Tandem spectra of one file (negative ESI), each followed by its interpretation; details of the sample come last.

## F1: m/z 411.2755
> 59.0139   100.0 <C2H3O2->
> 69.8919   13.0
> 96.9599   5.2
> 167.1523   5.0
> 288.8192   4.9
> 335.2780   4.8
> 348.7333   4.7
> 353.2017   7.8
> 378.4653   4.8
Annotation: Tentative composition C23H39O6-. Estimated probability 0.87. CE 27.5.

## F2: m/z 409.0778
> 59.0138   50.0 <C2H3O2->
> 103.0038   100.0 <C3H3O4->
> 125.0246   6.7 <C6H5O3->
> 137.0245   7.9 <C7H5O3->
> 165.0556   6.9 <C9H9O3->
> 229.0136   14.3
> 247.0244   10.5 <C12H7O6->
> 261.0399   8.3 <C13H9O6->
> 275.0213   27.0
> 299.9906   7.1
> 300.9998   54.0
> 319.9715   16.0
> 338.9543   39.0
> 409.0773   8.7 <C18H17O11- (precursor)>
Annotation: Tentative composition C18H17O11-. Estimated probability 0.84. CE 27.5.

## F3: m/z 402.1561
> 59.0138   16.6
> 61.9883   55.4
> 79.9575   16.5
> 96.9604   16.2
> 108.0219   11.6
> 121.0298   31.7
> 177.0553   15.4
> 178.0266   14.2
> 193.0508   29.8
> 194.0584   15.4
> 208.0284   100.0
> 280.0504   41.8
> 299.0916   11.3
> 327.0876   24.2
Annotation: Low-mass fragments fit 59.0138 C2H3O2-. Formula: undetermined. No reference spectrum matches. CE 27.5.

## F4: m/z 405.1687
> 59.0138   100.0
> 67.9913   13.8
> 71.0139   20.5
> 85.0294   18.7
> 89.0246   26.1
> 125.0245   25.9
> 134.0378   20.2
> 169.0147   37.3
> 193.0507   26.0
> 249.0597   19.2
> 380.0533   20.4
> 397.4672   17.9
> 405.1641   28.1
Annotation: Low-mass fragments fit 125.0245 C6H5O3-, 89.0246 C3H5O3-, 85.0294 C4H5O2-, 71.0139 C3H3O2-, 59.0138 C2H3O2-. Possible markers: 89.0246 (lactate). Formula: undetermined. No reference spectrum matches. CE 27.5.

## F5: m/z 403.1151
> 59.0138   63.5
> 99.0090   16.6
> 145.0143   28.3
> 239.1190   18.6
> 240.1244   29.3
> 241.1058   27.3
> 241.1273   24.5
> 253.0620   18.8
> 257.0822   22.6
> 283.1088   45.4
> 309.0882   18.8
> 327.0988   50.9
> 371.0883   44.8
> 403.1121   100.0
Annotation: Losses from the precursor: CH4O to 371.0883. Low-mass fragments fit 99.0090 C4H3O3-, 59.0138 C2H3O2-. Formula: undetermined. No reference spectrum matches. CE 27.5.

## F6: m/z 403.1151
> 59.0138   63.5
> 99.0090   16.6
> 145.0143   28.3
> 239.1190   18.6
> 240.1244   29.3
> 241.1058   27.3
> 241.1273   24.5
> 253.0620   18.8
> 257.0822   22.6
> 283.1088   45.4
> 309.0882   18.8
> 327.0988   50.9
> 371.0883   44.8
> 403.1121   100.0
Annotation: Losses from the precursor: CH4O to 371.0883. Low-mass fragments fit 99.0090 C4H3O3-, 59.0138 C2H3O2-. Formula: undetermined. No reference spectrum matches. CE 27.5.

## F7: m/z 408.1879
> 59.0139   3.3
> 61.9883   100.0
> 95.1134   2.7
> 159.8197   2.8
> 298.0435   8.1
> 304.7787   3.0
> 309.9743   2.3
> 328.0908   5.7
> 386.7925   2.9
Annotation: Formula candidates: C17H30NO10-, score 0.64. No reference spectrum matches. CE 27.5.

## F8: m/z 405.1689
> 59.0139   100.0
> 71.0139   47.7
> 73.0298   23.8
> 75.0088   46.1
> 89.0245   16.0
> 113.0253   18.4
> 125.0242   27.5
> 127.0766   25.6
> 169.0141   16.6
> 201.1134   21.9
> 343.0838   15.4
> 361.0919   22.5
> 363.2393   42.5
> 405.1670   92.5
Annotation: Low-mass fragments fit 127.0766 C7H11O2-, 125.0242 C6H5O3-, 89.0245 C3H5O3-, 75.0088 C2H3O3-, 73.0298 C3H5O2-, 71.0139 C3H3O2-, 59.0139 C2H3O2-. Possible markers: 89.0245 (lactate). Formula: undetermined. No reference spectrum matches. CE 27.5.

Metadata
Study organism: Stachyurus yunnanensis
MS platform: Q Exactive
Dataset: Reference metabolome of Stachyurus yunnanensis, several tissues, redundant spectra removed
